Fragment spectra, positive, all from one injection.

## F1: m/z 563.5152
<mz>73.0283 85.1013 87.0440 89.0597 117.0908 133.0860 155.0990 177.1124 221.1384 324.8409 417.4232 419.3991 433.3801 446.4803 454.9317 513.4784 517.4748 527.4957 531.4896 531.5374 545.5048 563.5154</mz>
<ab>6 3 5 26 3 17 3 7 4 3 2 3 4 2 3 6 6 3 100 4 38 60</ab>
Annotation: Ion formula probably C35H67N2O3+. Another ion of the same compound would help confirm this. Estimated probability 0.60. The spectrum may be mixed. Retention 192 s. Collision energy 35.
Peaks:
- 73.0283 C3H5O2+
- 87.0440 C4H7O2+
- 513.4784 C34H61N2O+ (loss of CH6O2)
- 517.4748 C33H61N2O2+ (loss of C2H6O)
- 531.4896 C34H63N2O2+ (loss of CH4O)
- 545.5048 C35H65N2O2+ (loss of H2O)
- 563.5154 C35H67N2O3+ precursor

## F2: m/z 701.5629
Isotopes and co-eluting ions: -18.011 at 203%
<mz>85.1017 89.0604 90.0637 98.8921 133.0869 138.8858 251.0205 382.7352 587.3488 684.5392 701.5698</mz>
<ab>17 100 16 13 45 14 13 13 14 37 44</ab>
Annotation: Ion C36H78NO11+, likely [M+NH4]+ of C36H74O11; structure open. What was isolated is the M+1 isotope of that ion. Estimated probability 0.76. Retention 191 s. Collision energy 35.

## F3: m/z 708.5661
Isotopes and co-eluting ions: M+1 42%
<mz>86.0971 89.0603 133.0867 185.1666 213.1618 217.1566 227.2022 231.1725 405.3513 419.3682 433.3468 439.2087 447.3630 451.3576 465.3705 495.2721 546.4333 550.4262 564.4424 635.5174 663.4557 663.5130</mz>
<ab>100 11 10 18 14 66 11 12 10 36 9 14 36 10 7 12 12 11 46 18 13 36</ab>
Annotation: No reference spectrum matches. Formula: undetermined. Small ions: 89.0603 C4H9O2+, 86.0971 C5H12N+. Possible markers: 86.0971 (leucine or isoleucine immonium). Retention 192 s. Collision energy 35.

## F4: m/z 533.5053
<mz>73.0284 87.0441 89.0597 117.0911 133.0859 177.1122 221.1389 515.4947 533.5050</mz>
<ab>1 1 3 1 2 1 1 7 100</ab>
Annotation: Ion formula probably C34H65N2O2+. This scan alone may not settle the call. Estimated probability 0.75. The spectrum may be mixed. Retention 192 s. Collision energy 35.
Peaks:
- 73.0284 C3H5O2+
- 87.0441 C4H7O2+
- 117.0911 C6H13O2+
- 515.4947 C34H63N2O+ (loss of H2O)
- 533.5050 C34H65N2O2+ precursor

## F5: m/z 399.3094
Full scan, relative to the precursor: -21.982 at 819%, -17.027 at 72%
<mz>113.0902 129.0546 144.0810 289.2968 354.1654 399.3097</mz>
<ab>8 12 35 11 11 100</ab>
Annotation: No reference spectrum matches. Formula: undetermined. Small ions: 144.0810 C10H10N+, 129.0546 C6H9O3+. Retention 193 s. Collision energy 35.

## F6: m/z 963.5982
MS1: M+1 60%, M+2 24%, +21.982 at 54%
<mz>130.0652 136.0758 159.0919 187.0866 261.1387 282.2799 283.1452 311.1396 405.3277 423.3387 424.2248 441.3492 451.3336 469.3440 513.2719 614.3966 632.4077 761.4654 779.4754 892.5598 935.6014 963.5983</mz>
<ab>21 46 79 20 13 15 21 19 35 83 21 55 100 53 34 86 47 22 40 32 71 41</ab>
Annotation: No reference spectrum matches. Formula: undetermined. Losses from the precursor: CO to 935.6014. Small ions: 159.0919 C10H11N2+, 136.0758 C8H10NO+, 130.0652 C9H8N+. Possible markers: 159.0919 (tryptophan immonium), 136.0758 (tyrosine immonium), 130.0652 (indole methylene). Retention 191 s. Collision energy 35.

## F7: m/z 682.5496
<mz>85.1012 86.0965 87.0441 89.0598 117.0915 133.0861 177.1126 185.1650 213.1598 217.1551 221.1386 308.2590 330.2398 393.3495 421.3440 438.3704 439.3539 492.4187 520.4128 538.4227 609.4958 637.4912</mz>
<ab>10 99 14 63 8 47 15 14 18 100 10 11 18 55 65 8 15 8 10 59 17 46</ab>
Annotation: Ion C37H72N5O6+, likely [M+NH4]+ of C37H68N4O6; structure open. This scan alone may not settle the call. Estimated probability 0.86. The spectrum may be mixed. Retention 192 s. Collision energy 35.
Peaks:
- 85.1012 C6H13+
- 86.0965 C5H12N+
- 87.0441 C4H7O2+
- 117.0915 C6H13O2+
- 185.1650 C10H21N2O+
- 213.1598 C11H21N2O2+
- 217.1551 C10H21N2O3+
- 308.2590 C19H34NO2+
- 330.2398 C16H32N3O4+
- 421.3440 C25H45N2O3+
- 438.3704 C25H48N3O3+
- 439.3539 C25H47N2O4+
- 492.4187 C34H54NO+
- 538.4227 C30H56N3O5+
- 609.4958 C34H65N4O5+ (loss of C3H7NO)
- 637.4912 C35H65N4O6+ (loss of C2H7N)

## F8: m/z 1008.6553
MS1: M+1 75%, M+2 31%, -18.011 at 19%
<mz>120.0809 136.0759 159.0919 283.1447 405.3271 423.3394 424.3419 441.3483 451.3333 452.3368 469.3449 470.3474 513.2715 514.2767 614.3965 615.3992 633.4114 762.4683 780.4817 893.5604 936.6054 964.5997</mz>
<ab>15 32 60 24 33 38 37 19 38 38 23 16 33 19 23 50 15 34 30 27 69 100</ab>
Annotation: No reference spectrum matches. Formula: undetermined. Small ions: 159.0919 C10H11N2+, 136.0759 C8H10NO+, 120.0809 C8H10N+. Possible markers: 159.0919 (tryptophan immonium), 136.0759 (tyrosine immonium), 120.0809 (phenylalanine immonium). Retention 191 s. Collision energy 35.

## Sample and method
Sample origin: Homo sapiens
MS platform: Obitrap ID-X Tribrid
Run details: decomposition stage: Skeletonised; method: reversed-phase C18, positive ESI, lipidomics; material: tibial bone; clinical group: deceased body donor; time: 219 days post-mortem
Study: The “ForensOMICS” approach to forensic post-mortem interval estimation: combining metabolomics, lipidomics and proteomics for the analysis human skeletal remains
